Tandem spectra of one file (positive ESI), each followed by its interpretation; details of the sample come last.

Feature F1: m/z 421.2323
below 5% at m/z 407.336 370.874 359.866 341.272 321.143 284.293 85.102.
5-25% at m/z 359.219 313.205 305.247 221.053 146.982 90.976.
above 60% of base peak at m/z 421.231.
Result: Best ion formula, uncertain: C18H39NaO7P+. Eluted at 4.6 min.

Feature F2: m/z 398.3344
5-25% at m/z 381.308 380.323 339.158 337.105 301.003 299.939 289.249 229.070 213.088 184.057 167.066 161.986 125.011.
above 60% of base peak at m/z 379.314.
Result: Candidate ion formulas, none certain: C22H44N3O3+ 0.77. If right, neutral C22H43N3O3, [M+H]+. If C22H44N3O3+: assigned ions: 381.308 C22H41N2O3+, 380.323 C22H42N3O2+. Precursor loses H2O to 380.323. Eluted at 4.2 min.

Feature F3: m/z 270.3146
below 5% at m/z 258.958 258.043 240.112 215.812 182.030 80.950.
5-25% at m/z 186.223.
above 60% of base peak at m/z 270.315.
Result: Best ion formula, uncertain: C18H40N+. Eluted at 4.1 min.

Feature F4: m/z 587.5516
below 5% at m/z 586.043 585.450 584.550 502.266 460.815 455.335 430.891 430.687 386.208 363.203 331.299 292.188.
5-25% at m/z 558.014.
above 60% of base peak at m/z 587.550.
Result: Ion formula C36H72N2NaO2+; adduct and structure open. Another ion of the same compound would help confirm this. Eluted at 5.3 min.

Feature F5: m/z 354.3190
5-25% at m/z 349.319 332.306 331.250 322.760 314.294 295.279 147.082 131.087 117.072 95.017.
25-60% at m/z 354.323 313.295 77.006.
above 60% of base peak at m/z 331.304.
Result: Not annotated. Eluted at 4.3 min.

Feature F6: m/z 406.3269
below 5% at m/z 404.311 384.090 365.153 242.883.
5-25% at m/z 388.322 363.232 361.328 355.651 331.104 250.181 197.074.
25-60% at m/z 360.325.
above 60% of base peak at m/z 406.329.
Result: Best ion formula, uncertain: C25H44NO3+. A better scan would help confirm this. Estimated probability 0.69. Eluted at 5.5 min.
Peak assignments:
- 250.181 C15H24NO2+
- 360.325 C24H42NO+ (loss of CH2O2)
- 388.322 C25H42NO2+ (loss of H2O)
- 406.329 C25H44NO3+ (precursor)

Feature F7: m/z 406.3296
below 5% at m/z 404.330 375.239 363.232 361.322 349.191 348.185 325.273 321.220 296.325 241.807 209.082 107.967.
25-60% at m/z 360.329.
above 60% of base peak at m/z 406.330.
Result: Best ion formula, uncertain: C25H44NO3+. A better scan would help confirm this. Eluted at 5.5 min.

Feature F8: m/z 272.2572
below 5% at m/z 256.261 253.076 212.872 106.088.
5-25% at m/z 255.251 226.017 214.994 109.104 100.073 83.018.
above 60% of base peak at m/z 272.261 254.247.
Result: Candidate ion formulas, none certain: C16H34NO2+ 0.67. If right, neutral C16H33NO2, [M+H]+. Precursor loses H2O to 254.247. Eluted at 3.8 min.

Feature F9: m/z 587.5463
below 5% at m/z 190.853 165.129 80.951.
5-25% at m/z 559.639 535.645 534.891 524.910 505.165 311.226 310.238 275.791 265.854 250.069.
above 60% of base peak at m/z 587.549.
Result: Best ion formula, uncertain: C36H72N2NaO2+. Another ion of the same compound would help confirm this. Eluted at 5.2 min.

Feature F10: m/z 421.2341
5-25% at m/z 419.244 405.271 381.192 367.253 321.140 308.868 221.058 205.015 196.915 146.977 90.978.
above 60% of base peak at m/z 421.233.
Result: Tentatively Tri(butoxyethyl)phosphate, CCCCOCCOP(=O)(OCCOCCCC)OCCOCCCC (C18H39O7P, [M+Na]+). Eluted at 4.6 min.

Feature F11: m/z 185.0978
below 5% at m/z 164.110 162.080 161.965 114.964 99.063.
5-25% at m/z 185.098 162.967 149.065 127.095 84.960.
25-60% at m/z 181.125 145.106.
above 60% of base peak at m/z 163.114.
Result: Best ion formula, uncertain: C13H13O+. Possibly formed in the source. Much of the strong signal is not assigned to this ion. Eluted at 2.9 min.

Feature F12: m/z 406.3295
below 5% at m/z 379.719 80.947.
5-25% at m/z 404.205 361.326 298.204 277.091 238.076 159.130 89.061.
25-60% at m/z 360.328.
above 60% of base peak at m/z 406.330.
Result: Best ion formula, uncertain: C25H44NO3+. A better scan would help confirm this. Estimated probability 0.81. Eluted at 5.5 min.
Peak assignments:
- 360.328 C24H42NO+ (loss of CH2O2)
- 406.330 C25H44NO3+ (precursor)

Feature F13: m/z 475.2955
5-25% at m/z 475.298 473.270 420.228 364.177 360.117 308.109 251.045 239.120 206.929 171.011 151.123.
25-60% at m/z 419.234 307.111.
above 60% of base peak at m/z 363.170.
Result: Tentatively bis(2,4-ditert-butylphenyl) hydrogen phosphate, CC(C)(C)c1ccc(OP(=O)(O)Oc2ccc(C(C)(C)C)cc2C(C)(C)C)c(C(C)(C)C)c1 (C28H43O4P, [M+H]+). Class: Organic phosphoric acids and derivatives. Estimated probability 0.54. Eluted at 5.5 min.
Structure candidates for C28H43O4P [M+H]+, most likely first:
- bis(2,4-ditert-butylphenyl) hydrogen phosphate, CC(C)(C)c1ccc(OP(=O)(O)Oc2ccc(C(C)(C)C)cc2C(C)(C)C)c(C(C)(C)C)c1 (0.54)
- something else (0.46)
Peak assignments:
- 251.045 C12H12O4P+
- 307.111 C16H20O4P+
- 363.170 C20H28O4P+
- 419.234 C24H36O4P+ (loss of C4H8)
- 475.298 C28H44O4P+ (precursor)

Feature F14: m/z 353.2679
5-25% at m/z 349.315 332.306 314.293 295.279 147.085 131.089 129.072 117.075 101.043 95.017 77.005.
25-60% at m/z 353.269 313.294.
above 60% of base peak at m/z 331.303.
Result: Best ion formula, uncertain: C19H38NaO4+. Another ion of the same compound would help confirm this. Much of the strong signal is not assigned to this ion. Eluted at 5.2 min.

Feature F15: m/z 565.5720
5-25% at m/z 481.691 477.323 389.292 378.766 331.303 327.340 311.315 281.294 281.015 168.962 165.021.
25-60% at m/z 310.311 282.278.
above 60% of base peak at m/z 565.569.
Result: Ion formula C36H73N2O2+; adduct and structure open. A better scan would help confirm this. Eluted at 5.4 min.

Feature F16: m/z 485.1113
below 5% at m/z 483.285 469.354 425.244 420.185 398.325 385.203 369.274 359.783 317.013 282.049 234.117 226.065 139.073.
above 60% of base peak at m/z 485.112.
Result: Ion formula C23H21F3N2NaO3S+; adduct and structure open. Another ion of the same compound would help confirm this. Eluted at 5.1 min.

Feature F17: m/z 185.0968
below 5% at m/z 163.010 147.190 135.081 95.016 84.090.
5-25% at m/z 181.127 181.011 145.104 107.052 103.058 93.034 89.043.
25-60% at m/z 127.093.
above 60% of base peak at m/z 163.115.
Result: Best ion formula, uncertain: C13H13O+. Possibly formed in the source. Much of the strong signal is not assigned to this ion. Eluted at 3.2 min.

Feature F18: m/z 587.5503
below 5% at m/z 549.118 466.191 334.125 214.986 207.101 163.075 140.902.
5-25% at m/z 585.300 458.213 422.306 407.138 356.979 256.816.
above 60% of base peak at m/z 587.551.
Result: Best ion formula, uncertain: C36H72N2NaO2+. Another ion of the same compound would help confirm this. Eluted at 5.2 min.

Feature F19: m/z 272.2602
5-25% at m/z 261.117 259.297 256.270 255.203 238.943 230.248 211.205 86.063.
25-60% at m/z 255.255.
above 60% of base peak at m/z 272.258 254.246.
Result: Ion formula C16H34NO2+; adduct and structure open. A better scan would help confirm this. Estimated probability 0.92. Eluted at 3.8 min.
Peak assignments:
- 211.205 C14H27O+ (loss of C2H7NO)
- 230.248 C14H32NO+ (loss of C2H2O)
- 254.246 C16H32NO+ (loss of H2O)
- 272.258 C16H34NO2+ (precursor)

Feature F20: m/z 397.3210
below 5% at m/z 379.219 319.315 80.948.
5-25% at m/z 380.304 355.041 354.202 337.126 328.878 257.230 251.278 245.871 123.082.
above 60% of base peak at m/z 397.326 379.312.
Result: Candidate ion formulas, none certain: C26H41N2O+ 0.69. If right, neutral C26H40N2O, [M+H]+. Precursor loses H2O to 379.312. Eluted at 4.1 min.

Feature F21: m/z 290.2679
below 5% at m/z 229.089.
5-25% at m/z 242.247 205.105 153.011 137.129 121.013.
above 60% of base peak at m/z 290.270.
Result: Best ion formula, uncertain: C16H36NO3+. A better scan would help confirm this. Eluted at 3.7 min.

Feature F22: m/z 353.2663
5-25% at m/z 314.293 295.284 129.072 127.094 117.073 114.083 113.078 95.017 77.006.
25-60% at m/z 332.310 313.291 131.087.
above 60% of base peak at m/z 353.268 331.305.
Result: Ion formula C19H38NaO4+; adduct and structure open. Another ion of the same compound would help confirm this. Much of the strong signal is not assigned to this ion. Eluted at 5.2 min.

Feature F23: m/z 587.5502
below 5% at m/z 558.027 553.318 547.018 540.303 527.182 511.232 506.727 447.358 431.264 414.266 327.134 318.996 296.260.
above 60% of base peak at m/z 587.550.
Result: Best ion formula, uncertain: C36H72N2NaO2+. Another ion of the same compound would help confirm this. Eluted at 5.3 min.

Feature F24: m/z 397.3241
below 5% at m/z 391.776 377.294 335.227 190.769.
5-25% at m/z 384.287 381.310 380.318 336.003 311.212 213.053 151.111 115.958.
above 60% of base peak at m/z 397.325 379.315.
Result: Candidate ion formulas, none certain: C23H45N2OS+ 0.22. Eluted at 4.2 min.

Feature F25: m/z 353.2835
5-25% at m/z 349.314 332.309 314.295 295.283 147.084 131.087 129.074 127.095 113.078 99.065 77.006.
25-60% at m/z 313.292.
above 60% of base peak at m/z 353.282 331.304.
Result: By mass alone: 99.065 C3H7N4+. Eluted at 5.7 min.

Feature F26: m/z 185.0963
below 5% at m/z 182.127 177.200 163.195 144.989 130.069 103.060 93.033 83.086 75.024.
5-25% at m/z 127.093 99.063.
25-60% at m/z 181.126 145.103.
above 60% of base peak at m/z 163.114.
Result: Best ion formula, uncertain: C13H13O+. Possibly formed in the source. Much of the strong signal is not assigned to this ion. Eluted at 3.2 min.

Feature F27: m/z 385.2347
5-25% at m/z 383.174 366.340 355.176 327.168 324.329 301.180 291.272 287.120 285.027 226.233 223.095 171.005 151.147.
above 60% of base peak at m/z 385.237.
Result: Best ion formula, uncertain: C22H34NaO4+. Another ion of the same compound would help confirm this. Eluted at 5.6 min.

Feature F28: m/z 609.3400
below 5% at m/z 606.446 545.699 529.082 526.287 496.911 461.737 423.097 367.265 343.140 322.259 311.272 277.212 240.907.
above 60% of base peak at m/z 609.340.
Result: Ion formula C34H50NaO8+; adduct and structure open. Another ion of the same compound would help confirm this. Eluted at 4.9 min.

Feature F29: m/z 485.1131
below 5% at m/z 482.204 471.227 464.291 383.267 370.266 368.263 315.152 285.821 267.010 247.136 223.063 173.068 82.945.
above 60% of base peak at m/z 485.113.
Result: Best ion formula, uncertain: C23H21F3N2NaO3S+. Another ion of the same compound would help confirm this. Eluted at 5.1 min.

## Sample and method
Mass spectrometer: maXis
Run type: blank
Title: DrugMetabolism
Keywords: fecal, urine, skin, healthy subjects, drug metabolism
